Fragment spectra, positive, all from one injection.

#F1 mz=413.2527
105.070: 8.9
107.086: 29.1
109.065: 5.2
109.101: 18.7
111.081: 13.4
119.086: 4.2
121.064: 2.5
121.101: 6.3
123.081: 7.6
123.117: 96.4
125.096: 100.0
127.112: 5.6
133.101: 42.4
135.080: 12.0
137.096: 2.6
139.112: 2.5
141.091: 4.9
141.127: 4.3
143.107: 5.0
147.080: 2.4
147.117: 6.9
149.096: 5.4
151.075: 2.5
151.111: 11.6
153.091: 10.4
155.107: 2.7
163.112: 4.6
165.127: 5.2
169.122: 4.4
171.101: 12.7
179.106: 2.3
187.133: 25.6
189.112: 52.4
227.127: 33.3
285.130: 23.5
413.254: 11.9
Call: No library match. No confident formula. Low-mass fragments fit 165.127 C11H17O+, 153.091 C9H13O2+, 147.117 C11H15+, 133.101 C10H13+, 127.112 C8H15O+, 125.096 C8H13O+, 123.117 C9H15+, 123.081 C8H11O+, 111.081 C7H11O+, 109.101 C8H13+, 109.065 C7H9O+, 107.086 C8H11+, 105.070 C8H9+. Retention time: 4.3 min.

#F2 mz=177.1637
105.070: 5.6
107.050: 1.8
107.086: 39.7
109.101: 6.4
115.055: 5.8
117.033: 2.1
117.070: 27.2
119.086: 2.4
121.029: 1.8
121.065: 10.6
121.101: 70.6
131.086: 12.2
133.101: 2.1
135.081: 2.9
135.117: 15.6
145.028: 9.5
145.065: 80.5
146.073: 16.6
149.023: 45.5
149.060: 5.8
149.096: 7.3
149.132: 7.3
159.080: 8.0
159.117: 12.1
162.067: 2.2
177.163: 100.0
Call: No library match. No confident formula. Low-mass fragments fit 149.132 C11H17+, 135.117 C10H15+, 109.101 C8H13+, 107.086 C8H11+, 105.070 C8H9+. Retention time: 4.3 min.

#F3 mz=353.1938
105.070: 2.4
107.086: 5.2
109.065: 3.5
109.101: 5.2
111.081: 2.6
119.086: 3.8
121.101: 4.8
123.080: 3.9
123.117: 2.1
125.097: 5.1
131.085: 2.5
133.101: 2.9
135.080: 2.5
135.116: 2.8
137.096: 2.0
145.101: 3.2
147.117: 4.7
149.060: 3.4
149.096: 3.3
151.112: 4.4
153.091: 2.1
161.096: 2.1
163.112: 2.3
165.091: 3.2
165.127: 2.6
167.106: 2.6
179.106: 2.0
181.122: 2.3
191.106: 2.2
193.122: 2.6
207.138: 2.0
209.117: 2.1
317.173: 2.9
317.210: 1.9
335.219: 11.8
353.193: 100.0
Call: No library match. No confident formula. Low-mass fragments fit 165.127 C11H17O+, 163.112 C11H15O+, 151.112 C10H15O+, 149.096 C10H13O+, 147.117 C11H15+, 145.101 C11H13+, 137.096 C9H13O+, 135.116 C10H15+, 135.080 C9H11O+, 133.101 C10H13+, 131.085 C10H11+, 125.097 C8H13O+, 123.117 C9H15+, 123.080 C8H11O+, 119.086 C9H11+, 111.081 C7H11O+, 109.101 C8H13+, 109.065 C7H9O+, 107.086 C8H11+, 105.070 C8H9+. Retention time: 4.3 min.

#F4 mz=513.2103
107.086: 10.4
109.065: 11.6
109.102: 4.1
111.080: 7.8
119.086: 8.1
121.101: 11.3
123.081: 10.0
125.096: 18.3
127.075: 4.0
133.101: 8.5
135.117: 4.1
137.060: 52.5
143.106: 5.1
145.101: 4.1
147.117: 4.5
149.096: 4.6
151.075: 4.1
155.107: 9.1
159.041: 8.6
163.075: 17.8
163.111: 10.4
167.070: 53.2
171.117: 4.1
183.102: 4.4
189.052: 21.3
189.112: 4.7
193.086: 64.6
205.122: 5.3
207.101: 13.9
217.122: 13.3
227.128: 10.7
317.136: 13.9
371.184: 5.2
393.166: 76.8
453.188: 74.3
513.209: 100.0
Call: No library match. No confident formula. Low-mass fragments fit 171.117 C13H15+, 155.107 C9H15O2+, 149.096 C10H13O+, 147.117 C11H15+, 145.101 C11H13+, 135.117 C10H15+, 133.101 C10H13+, 127.075 C7H11O2+, 125.096 C8H13O+, 123.081 C8H11O+, 119.086 C9H11+, 111.080 C7H11O+, 109.102 C8H13+, 109.065 C7H9O+, 107.086 C8H11+. Retention time: 4.4 min.

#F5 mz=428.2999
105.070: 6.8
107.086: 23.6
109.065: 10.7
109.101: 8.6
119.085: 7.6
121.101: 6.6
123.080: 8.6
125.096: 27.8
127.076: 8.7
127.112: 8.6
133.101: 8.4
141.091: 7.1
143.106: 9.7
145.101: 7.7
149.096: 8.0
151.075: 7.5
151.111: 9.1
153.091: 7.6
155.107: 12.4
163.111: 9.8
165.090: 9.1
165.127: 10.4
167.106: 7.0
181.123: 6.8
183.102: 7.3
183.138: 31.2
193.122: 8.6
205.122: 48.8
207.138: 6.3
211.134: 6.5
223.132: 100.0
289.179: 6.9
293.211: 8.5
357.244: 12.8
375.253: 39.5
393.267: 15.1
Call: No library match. No confident formula. Low-mass fragments fit 165.127 C11H17O+, 155.107 C9H15O2+, 151.111 C10H15O+, 149.096 C10H13O+, 145.101 C11H13+, 143.106 C8H15O2+, 141.091 C8H13O2+, 133.101 C10H13+, 127.112 C8H15O+, 127.076 C7H11O2+, 125.096 C8H13O+, 123.080 C8H11O+, 119.085 C9H11+, 109.101 C8H13+, 109.065 C7H9O+, 107.086 C8H11+, 105.070 C8H9+. Retention time: 4.3 min.

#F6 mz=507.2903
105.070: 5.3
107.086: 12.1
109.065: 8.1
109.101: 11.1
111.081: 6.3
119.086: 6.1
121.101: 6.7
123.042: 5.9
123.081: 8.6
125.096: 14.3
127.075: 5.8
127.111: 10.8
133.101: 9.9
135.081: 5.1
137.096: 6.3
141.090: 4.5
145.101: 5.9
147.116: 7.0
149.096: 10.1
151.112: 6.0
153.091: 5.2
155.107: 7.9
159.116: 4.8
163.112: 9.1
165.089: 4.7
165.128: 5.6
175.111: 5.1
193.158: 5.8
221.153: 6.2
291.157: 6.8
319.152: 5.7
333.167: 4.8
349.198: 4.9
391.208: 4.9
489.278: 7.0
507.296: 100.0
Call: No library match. No confident formula. Low-mass fragments fit 165.128 C11H17O+, 163.112 C11H15O+, 159.116 C12H15+, 155.107 C9H15O2+, 151.112 C10H15O+, 147.116 C11H15+, 145.101 C11H13+, 137.096 C9H13O+, 135.081 C9H11O+, 133.101 C10H13+, 127.075 C7H11O2+, 125.096 C8H13O+, 123.081 C8H11O+, 119.086 C9H11+, 111.081 C7H11O+, 109.101 C8H13+, 109.065 C7H9O+, 107.086 C8H11+, 105.070 C8H9+. Retention time: 4.3 min.

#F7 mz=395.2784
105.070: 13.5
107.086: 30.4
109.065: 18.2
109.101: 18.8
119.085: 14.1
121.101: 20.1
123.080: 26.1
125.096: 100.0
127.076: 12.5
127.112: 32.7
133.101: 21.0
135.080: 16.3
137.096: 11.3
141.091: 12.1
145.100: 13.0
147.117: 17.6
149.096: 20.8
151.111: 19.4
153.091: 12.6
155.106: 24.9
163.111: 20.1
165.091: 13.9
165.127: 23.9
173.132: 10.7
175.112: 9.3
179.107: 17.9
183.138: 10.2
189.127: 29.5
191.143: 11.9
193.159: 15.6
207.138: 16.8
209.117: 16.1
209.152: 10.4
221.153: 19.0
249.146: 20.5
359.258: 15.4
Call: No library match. No confident formula. Low-mass fragments fit 173.132 C13H17+, 165.127 C11H17O+, 163.111 C11H15O+, 151.111 C10H15O+, 149.096 C10H13O+, 147.117 C11H15+, 141.091 C8H13O2+, 137.096 C9H13O+, 135.080 C9H11O+, 133.101 C10H13+, 127.112 C8H15O+, 127.076 C7H11O2+, 125.096 C8H13O+, 123.080 C8H11O+, 119.085 C9H11+, 109.101 C8H13+, 109.065 C7H9O+, 107.086 C8H11+, 105.070 C8H9+. Retention time: 4.4 min.

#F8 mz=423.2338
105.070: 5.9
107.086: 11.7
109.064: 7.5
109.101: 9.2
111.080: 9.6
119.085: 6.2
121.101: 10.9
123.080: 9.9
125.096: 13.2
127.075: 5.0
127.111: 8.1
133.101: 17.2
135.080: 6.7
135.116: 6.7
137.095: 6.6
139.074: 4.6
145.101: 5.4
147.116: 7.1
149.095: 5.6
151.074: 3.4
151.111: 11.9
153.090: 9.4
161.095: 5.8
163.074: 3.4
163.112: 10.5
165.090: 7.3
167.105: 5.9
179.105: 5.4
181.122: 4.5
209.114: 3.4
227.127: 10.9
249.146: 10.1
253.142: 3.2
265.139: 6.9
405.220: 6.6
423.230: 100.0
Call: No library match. No confident formula. Low-mass fragments fit 163.112 C11H15O+, 151.111 C10H15O+, 145.101 C11H13+, 135.116 C10H15+, 133.101 C10H13+, 127.075 C7H11O2+, 125.096 C8H13O+, 123.080 C8H11O+, 119.085 C9H11+, 111.080 C7H11O+, 109.101 C8H13+, 107.086 C8H11+, 105.070 C8H9+. Retention time: 4.3 min.

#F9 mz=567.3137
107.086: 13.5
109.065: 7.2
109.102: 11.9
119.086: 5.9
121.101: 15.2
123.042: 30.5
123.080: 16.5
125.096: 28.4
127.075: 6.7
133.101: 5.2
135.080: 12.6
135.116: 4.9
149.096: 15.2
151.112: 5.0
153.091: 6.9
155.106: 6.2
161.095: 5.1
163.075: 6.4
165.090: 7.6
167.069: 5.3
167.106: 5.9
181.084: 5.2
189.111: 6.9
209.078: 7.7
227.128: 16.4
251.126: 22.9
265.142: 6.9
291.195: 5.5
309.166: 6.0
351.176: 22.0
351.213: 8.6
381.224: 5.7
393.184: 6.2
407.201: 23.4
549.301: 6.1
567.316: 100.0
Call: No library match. No confident formula. Low-mass fragments fit 151.112 C10H15O+, 149.096 C10H13O+, 135.116 C10H15+, 133.101 C10H13+, 127.075 C7H11O2+, 125.096 C8H13O+, 123.080 C8H11O+, 119.086 C9H11+, 109.102 C8H13+, 109.065 C7H9O+, 107.086 C8H11+. Retention time: 4.4 min.

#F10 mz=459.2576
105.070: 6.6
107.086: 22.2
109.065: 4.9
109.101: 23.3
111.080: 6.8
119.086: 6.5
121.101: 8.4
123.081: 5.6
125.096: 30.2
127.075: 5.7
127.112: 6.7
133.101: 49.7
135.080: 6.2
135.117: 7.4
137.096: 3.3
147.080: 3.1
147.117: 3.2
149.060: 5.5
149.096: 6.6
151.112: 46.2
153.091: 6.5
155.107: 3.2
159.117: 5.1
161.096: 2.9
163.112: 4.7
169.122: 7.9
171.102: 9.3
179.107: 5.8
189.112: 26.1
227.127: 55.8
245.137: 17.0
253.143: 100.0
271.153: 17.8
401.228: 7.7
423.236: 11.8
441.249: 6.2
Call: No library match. No confident formula. Low-mass fragments fit 171.102 C9H15O3+, 169.122 C10H17O2+, 159.117 C12H15+, 151.112 C10H15O+, 149.096 C10H13O+, 135.117 C10H15+, 135.080 C9H11O+, 133.101 C10H13+, 127.112 C8H15O+, 127.075 C7H11O2+, 125.096 C8H13O+, 123.081 C8H11O+, 119.086 C9H11+, 111.080 C7H11O+, 109.101 C8H13+, 107.086 C8H11+, 105.070 C8H9+. Retention time: 4.3 min.

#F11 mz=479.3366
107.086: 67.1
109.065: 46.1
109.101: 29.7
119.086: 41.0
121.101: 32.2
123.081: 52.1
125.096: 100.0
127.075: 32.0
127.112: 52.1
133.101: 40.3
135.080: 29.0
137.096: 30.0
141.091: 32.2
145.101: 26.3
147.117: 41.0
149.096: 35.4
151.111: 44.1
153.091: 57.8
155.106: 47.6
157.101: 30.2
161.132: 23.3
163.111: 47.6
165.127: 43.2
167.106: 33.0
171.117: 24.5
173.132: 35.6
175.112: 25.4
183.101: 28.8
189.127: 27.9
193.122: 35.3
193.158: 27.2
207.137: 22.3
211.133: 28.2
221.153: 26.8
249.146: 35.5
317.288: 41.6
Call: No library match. No confident formula. Low-mass fragments fit 173.132 C13H17+, 171.117 C13H15+, 165.127 C11H17O+, 161.132 C12H17+, 157.101 C12H13+, 155.106 C9H15O2+, 149.096 C10H13O+, 147.117 C11H15+, 145.101 C11H13+, 141.091 C8H13O2+, 137.096 C9H13O+, 135.080 C9H11O+, 133.101 C10H13+, 127.112 C8H15O+, 127.075 C7H11O2+, 125.096 C8H13O+, 123.081 C8H11O+, 119.086 C9H11+, 109.101 C8H13+, 109.065 C7H9O+, 107.086 C8H11+. Retention time: 4.3 min.

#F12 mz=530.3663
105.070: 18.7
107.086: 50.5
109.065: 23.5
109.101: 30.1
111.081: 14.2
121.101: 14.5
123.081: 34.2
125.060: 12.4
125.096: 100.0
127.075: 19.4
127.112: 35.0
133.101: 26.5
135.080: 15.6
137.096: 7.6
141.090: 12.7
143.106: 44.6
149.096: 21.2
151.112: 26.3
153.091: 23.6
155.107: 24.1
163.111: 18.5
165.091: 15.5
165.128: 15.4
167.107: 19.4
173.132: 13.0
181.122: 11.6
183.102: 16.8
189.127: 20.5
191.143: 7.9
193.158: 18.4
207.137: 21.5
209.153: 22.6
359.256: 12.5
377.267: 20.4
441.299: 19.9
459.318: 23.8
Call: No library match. No confident formula. Low-mass fragments fit 173.132 C13H17+, 165.128 C11H17O+, 155.107 C9H15O2+, 151.112 C10H15O+, 149.096 C10H13O+, 137.096 C9H13O+, 133.101 C10H13+, 127.112 C8H15O+, 127.075 C7H11O2+, 125.096 C8H13O+, 125.060 C7H9O2+, 123.081 C8H11O+, 111.081 C7H11O+, 109.101 C8H13+, 109.065 C7H9O+, 107.086 C8H11+, 105.070 C8H9+. Retention time: 4.3 min.

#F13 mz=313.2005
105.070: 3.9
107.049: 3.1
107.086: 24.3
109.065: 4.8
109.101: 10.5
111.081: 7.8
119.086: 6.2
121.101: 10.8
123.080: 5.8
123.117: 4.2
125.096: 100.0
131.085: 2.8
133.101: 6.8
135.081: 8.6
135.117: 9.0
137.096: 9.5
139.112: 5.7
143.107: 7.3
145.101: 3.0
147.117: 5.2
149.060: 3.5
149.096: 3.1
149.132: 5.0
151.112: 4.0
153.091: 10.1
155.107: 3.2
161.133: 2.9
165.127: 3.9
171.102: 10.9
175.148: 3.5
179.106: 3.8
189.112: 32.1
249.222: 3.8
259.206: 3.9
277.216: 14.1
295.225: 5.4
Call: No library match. No confident formula. Low-mass fragments fit 171.102 C9H15O3+, 149.132 C11H17+, 147.117 C11H15+, 143.107 C8H15O2+, 139.112 C9H15O+, 137.096 C9H13O+, 135.117 C10H15+, 135.081 C9H11O+, 133.101 C10H13+, 125.096 C8H13O+, 123.080 C8H11O+, 119.086 C9H11+, 111.081 C7H11O+, 109.101 C8H13+, 107.086 C8H11+. Retention time: 4.3 min.

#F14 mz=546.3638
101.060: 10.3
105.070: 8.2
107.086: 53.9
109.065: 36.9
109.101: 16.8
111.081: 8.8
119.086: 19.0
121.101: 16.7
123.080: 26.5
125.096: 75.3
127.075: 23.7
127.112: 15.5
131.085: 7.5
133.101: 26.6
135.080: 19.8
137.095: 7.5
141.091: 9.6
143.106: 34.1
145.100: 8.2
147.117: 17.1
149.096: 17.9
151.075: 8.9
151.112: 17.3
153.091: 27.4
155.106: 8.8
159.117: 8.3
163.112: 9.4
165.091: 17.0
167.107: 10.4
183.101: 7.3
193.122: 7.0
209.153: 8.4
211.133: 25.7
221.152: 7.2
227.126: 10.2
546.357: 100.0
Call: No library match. No confident formula. Low-mass fragments fit 163.112 C11H15O+, 159.117 C12H15+, 151.112 C10H15O+, 147.117 C11H15+, 145.100 C11H13+, 135.080 C9H11O+, 133.101 C10H13+, 131.085 C10H11+, 127.112 C8H15O+, 127.075 C7H11O2+, 125.096 C8H13O+, 123.080 C8H11O+, 119.086 C9H11+, 111.081 C7H11O+, 109.101 C8H13+, 109.065 C7H9O+, 107.086 C8H11+, 105.070 C8H9+, 101.060 C5H9O2+. Retention time: 4.3 min.

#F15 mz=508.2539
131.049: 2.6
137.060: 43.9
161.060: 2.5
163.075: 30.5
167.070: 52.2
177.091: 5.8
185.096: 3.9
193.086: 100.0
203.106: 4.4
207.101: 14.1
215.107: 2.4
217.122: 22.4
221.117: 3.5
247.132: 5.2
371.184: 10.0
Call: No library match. No confident formula. Retention time: 4.4 min.

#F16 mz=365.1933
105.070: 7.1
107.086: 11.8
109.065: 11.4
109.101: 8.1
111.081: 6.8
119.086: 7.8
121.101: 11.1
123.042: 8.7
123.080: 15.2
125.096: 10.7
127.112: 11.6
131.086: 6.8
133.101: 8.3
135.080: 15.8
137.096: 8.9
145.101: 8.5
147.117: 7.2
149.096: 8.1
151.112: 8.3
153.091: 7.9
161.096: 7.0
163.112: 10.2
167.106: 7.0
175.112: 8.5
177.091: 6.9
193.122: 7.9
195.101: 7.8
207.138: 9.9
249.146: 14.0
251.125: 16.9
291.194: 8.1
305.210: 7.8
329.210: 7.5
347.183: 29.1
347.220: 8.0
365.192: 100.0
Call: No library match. No confident formula. Low-mass fragments fit 163.112 C11H15O+, 151.112 C10H15O+, 149.096 C10H13O+, 147.117 C11H15+, 145.101 C11H13+, 133.101 C10H13+, 131.086 C10H11+, 127.112 C8H15O+, 125.096 C8H13O+, 123.080 C8H11O+, 119.086 C9H11+, 111.081 C7H11O+, 109.101 C8H13+, 109.065 C7H9O+, 107.086 C8H11+, 105.070 C8H9+. Retention time: 4.3 min.

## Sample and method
Listed for the study as a whole: Homo sapiens, Felis catus
MS platform: qExactive
Extract: 70% methanol swab extract
Method: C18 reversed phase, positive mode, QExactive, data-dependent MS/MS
Data set: Fermentation Festival Samples GNPS
Keywords: Fermentation
Repository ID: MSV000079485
